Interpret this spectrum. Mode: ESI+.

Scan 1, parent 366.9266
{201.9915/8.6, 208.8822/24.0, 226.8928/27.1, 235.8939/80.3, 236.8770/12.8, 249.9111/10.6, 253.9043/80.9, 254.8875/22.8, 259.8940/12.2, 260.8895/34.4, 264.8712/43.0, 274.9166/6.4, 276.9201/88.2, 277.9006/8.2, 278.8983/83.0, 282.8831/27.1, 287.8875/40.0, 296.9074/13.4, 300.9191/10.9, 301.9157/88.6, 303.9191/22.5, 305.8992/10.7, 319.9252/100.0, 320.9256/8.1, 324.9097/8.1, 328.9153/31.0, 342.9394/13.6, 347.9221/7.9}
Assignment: Reads as inorganic or metal-containing ion. (p = 0.65). Eluted at 208 s.

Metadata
MS platform: Q Exactive
Run type: blank
Method: C18 RP-UHPLC, Q Exactive, positive mode
Tags: Urine, Plasma, metabolomics
